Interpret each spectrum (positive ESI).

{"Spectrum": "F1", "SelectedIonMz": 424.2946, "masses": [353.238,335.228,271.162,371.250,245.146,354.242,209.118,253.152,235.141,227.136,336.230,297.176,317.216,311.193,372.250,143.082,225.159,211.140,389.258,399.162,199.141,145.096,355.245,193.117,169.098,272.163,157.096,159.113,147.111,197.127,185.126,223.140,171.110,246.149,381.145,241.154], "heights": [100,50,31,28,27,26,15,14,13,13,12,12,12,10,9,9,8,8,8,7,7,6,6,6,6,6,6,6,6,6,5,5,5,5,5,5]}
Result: Small ions: 147.111 C6H15N2O2+, 145.096 C6H13N2O2+. No formula scored well. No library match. RT 290 s.

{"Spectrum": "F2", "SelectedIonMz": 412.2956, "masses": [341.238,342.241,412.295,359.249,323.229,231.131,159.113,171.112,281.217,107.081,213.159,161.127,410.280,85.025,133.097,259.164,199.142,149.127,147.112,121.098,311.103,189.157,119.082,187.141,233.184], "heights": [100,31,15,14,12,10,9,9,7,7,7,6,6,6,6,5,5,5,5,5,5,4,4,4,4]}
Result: Small ions: 149.127 C6H17N2O2+. Candidate ion formulas, none certain: C25H38N3O2+ (75% of fragment height). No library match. RT 291 s.

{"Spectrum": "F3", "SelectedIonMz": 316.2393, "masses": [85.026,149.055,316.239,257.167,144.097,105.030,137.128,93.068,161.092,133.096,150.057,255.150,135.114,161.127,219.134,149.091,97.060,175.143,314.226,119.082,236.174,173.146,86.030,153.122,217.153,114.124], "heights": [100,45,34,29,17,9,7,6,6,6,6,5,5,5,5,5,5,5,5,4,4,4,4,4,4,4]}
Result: Mass differences fit C3H9N to 257.167. No formula scored well. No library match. RT 281 s.

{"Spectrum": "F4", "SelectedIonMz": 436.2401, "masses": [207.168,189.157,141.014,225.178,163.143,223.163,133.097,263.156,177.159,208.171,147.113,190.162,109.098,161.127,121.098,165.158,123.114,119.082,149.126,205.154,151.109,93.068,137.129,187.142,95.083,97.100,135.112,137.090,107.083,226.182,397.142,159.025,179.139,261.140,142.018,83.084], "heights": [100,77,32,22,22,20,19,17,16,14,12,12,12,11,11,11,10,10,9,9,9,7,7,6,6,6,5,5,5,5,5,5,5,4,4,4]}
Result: Small ions: 163.143 C7H19N2O2+, 97.100 C7H13+. No formula scored well. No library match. RT 278 s.

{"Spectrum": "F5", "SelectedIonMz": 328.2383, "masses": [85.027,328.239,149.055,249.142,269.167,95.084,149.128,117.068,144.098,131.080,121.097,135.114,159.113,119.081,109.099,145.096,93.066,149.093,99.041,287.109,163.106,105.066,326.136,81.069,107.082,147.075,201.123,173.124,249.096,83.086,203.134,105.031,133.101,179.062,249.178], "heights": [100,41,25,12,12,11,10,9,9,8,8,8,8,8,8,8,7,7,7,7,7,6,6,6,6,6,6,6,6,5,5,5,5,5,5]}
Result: Mass differences fit C3H9N to 269.167. Small ions: 83.086 C6H11+. No formula scored well. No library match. RT 288 s.

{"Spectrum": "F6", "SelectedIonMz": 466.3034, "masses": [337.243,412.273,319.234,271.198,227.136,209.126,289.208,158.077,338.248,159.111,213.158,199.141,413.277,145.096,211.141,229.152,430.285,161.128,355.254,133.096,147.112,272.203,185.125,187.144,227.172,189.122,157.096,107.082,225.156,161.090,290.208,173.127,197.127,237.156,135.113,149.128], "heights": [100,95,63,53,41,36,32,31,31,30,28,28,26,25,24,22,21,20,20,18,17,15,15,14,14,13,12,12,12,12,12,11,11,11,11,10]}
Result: Mass differences fit 2 H2O to 430.285, 3 H2O to 412.273. Small ions: 133.096 C5H13N2O2+. No formula scored well. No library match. RT 262 s.

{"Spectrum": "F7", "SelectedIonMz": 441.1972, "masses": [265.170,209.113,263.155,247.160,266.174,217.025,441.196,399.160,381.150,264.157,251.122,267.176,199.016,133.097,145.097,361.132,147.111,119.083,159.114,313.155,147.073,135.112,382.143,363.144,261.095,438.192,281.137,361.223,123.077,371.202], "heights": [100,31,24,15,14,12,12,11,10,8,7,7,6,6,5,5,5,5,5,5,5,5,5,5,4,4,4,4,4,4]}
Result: Candidate ion formulas, none certain: C23H29N4O3S+ (97% of fragment height). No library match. RT 288 s.

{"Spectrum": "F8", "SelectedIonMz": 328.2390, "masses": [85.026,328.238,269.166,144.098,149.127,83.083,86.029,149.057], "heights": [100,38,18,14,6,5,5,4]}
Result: Mass differences fit C3H9N to 269.166. Small ions: 149.127 C6H17N2O2+. No formula scored well. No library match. RT 294 s.

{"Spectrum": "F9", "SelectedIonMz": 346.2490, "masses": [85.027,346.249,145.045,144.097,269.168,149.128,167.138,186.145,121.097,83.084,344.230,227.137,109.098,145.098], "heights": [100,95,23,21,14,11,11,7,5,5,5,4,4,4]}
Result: Candidate ion formulas, none certain: C20H32N3O2+ (57% of fragment height). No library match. RT 266 s.

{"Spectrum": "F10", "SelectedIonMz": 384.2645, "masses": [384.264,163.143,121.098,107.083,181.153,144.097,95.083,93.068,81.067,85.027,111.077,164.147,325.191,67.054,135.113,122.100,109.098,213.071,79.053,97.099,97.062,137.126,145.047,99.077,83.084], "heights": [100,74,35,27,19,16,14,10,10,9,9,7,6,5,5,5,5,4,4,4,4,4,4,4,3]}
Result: Small ions: 97.099 C7H13+. Candidate ion formulas, none certain: C23H34N3O2+ (63% of fragment height). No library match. RT 303 s.

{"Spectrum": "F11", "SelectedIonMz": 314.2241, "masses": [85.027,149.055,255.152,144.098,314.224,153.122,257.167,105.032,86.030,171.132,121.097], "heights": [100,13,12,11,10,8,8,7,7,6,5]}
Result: Mass differences fit C3H9N to 255.152. Candidate ion formulas, none certain: C19H28N3O+ (39% of fragment height). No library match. RT 278 s.

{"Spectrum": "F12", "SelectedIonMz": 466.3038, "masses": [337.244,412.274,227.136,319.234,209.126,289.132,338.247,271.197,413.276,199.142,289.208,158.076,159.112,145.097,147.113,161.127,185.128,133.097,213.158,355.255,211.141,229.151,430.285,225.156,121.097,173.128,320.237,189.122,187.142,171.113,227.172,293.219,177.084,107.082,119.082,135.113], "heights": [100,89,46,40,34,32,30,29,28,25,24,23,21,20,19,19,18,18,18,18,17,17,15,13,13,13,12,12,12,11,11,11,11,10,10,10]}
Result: Mass differences fit 2 H2O to 430.285, 3 H2O to 412.274. No formula scored well. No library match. RT 263 s.

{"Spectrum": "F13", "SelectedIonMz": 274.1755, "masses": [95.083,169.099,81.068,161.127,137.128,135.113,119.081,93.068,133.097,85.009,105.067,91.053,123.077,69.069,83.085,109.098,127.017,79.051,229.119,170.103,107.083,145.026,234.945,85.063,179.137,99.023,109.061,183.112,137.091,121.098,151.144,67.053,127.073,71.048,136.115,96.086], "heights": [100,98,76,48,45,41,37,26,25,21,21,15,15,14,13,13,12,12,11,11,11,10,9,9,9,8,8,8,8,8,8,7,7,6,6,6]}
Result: Mass differences fit C2H7N to 229.119. Small ions: 83.085 C6H11+, 69.069 C5H9+. No formula scored well. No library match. RT 282 s.

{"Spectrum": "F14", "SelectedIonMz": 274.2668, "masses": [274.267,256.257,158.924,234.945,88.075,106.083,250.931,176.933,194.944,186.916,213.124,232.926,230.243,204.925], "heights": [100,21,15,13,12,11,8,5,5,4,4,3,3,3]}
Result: Mass differences fit H2O to 256.257. No formula scored well. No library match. RT 317 s.

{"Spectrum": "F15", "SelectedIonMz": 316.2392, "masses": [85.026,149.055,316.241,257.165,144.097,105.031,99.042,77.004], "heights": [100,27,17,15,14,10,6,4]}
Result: Mass differences fit C3H9N to 257.165. Candidate ion formulas, none certain: C19H30N3O+ (47% of fragment height). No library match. RT 287 s.

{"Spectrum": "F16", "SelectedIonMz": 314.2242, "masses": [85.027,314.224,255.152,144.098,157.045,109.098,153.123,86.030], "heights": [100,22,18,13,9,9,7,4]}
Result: Mass differences fit C3H9N to 255.152. Candidate ion formulas, none certain: C19H28N3O+ (41% of fragment height). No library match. RT 269 s.

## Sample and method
Organism or sample type: Homo sapiens
Acquired on: impact
Run details: method: C18 RP-UHPLC, positive mode, Bruker Maxis Impact; material: Urine; clinical group: non-type 1 diabetes
Study: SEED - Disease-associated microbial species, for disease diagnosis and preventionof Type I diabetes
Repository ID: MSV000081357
